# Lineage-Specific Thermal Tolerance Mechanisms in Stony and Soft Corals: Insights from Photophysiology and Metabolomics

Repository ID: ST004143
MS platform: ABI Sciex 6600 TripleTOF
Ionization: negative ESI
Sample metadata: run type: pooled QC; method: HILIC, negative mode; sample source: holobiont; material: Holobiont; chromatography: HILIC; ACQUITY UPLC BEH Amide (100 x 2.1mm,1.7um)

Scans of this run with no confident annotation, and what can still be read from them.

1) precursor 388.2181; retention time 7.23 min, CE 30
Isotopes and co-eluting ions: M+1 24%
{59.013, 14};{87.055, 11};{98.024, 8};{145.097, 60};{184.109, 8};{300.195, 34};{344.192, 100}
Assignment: By mass alone: 87.055 C3H7N2O-, 59.013 C2H3O2-. Formula candidates: C16H30N5O6- (score 0.09, explains 100%).

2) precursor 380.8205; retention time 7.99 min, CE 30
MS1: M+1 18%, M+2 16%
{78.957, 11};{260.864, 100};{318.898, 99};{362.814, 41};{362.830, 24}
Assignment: Reads as inorganic or metal-containing ion. A better scan would help confirm this.

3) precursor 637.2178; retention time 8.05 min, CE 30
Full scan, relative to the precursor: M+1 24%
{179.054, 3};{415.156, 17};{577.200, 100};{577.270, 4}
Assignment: Tentative composition C23H41O20-. Another ion of the same compound would help confirm this.
Peak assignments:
577.200 C21H37O18- (loss of C2H4O2)

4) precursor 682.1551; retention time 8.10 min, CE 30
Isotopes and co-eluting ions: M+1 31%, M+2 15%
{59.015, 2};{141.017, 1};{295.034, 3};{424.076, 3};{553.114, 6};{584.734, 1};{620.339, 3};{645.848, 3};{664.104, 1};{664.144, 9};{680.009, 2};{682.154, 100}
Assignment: Neutral losses: H2O to 664.144, C5H7NO3 to 553.114. By mass alone: 59.015 C2H3O2-.

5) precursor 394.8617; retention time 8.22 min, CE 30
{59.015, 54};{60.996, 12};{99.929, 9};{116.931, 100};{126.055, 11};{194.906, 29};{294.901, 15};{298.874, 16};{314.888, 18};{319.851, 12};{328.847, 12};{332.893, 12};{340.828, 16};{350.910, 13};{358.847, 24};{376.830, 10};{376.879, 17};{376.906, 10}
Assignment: By mass alone: 59.015 C2H3O2-. The spectrum may be mixed.

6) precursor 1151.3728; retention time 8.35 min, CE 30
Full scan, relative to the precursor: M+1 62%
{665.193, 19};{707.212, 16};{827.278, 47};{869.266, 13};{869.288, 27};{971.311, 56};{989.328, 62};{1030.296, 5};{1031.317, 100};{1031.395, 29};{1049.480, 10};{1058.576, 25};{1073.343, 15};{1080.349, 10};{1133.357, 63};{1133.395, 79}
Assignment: Neutral losses: H2O to 1133.357, C6H12O6 to 971.311.

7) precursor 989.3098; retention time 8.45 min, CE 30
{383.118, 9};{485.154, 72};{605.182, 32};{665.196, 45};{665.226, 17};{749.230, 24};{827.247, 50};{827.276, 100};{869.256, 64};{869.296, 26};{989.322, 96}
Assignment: Tentative composition C36H61O31-. A better scan would help confirm this.
Peak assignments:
989.322 C36H61O31- precursor
869.296 C29H57O29-
827.276 C34H51O23-
749.230 C28H45O23-
665.196 C20H41O24-
605.182 C18H37O22-
383.118 C14H23O12-

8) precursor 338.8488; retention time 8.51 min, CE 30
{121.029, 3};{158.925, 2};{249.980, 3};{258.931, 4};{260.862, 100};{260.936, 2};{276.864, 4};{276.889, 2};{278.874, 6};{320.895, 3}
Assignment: Reads as inorganic or metal-containing ion. The spectrum may be mixed.

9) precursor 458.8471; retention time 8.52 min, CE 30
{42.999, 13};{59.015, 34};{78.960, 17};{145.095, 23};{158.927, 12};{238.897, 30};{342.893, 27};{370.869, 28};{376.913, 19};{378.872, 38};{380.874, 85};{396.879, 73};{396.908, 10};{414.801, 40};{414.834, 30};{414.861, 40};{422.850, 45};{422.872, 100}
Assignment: Neutral losses: HCl to 422.872. By mass alone: 59.015 C2H3O2-. The spectrum may be mixed.

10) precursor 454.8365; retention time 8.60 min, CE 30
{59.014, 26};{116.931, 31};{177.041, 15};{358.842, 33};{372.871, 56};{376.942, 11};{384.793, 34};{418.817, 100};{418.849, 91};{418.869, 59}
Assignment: Neutral losses: 2 H2O to 418.817. By mass alone: 59.014 C2H3O2-. The spectrum may be mixed.

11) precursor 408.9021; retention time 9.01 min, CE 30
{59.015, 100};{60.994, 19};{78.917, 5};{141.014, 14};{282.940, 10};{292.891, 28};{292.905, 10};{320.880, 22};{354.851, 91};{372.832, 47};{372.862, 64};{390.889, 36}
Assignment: Neutral losses: H2O to 390.889. By mass alone: 59.015 C2H3O2-. The spectrum may be mixed.

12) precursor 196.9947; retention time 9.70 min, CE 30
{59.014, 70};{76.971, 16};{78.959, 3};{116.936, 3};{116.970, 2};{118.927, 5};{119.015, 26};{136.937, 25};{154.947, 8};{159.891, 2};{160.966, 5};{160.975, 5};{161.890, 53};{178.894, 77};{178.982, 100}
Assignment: Reads as inorganic or metal-containing ion. The spectrum may be mixed.

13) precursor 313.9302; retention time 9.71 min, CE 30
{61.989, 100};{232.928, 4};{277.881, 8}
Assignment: Reads as inorganic or metal-containing ion.

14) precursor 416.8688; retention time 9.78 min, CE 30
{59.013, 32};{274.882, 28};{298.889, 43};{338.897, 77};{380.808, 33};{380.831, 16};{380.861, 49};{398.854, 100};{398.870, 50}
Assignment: Neutral losses: H2O to 398.854. By mass alone: 59.013 C2H3O2-.

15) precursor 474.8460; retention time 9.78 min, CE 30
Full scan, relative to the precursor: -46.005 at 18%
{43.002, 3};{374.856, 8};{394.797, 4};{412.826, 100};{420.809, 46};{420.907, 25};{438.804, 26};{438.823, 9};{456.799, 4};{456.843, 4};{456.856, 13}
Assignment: Reads as inorganic or metal-containing ion. A better scan would help confirm this.

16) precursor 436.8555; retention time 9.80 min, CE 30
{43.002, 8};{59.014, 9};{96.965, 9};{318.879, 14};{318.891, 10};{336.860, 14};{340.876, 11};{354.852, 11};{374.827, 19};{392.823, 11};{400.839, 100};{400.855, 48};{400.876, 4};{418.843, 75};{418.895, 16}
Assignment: Neutral losses: H2O to 418.843. By mass alone: 59.014 C2H3O2-.

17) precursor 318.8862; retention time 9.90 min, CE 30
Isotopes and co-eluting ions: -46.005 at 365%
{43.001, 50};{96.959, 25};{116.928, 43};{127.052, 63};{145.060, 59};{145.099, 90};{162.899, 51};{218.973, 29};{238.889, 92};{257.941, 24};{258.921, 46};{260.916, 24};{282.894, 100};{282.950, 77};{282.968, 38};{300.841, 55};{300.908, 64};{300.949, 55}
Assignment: Unknown.

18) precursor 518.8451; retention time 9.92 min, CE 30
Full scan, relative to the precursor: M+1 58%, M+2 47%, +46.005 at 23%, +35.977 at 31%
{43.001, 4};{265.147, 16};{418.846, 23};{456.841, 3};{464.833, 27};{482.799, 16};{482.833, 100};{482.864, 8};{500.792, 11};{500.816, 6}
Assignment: Reads as inorganic or metal-containing ion.

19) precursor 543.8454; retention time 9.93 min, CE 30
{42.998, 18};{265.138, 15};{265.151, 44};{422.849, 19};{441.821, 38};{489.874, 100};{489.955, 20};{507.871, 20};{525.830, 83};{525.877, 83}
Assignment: Neutral losses: H2O to 525.830. The spectrum may be mixed.

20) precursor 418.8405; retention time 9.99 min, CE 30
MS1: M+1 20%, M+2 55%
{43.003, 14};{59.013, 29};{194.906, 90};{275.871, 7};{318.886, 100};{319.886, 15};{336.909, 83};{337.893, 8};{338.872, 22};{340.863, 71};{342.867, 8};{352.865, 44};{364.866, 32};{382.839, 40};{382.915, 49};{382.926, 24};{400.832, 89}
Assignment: Neutral losses: HPO3 to 338.872. By mass alone: 59.013 C2H3O2-.

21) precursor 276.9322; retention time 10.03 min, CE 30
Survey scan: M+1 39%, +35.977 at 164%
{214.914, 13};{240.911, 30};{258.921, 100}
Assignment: Neutral losses: H2O to 258.921, 2 H2O to 240.911.

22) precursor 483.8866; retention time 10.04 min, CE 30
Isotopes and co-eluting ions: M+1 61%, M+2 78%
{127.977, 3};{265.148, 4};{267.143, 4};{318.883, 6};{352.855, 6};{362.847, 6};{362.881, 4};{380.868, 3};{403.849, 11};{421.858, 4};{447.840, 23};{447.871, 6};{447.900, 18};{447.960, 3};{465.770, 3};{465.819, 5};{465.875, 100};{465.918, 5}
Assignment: Reads as inorganic or metal-containing ion.

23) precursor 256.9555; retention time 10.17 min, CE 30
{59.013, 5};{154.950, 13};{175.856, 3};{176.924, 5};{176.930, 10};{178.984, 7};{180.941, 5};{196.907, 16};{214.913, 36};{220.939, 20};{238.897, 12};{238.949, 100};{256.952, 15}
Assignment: Reads as inorganic or metal-containing ion.

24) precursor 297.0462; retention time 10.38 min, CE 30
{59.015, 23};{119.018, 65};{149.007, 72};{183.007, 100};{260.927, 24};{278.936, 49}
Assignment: By mass alone: 59.015 C2H3O2-. The spectrum may be mixed.

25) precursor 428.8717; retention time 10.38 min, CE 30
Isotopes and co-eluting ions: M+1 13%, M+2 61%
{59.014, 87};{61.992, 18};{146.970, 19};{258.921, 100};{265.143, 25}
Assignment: Formula candidates: C7H8BrCl2N2O10- (score 0.67, explains 85%). Under C7H8BrCl2N2O10-: assigned ions: 258.921 C3H4BrN2O7-, 146.970 CH4ClO6-, 59.014 C2H3O2-.
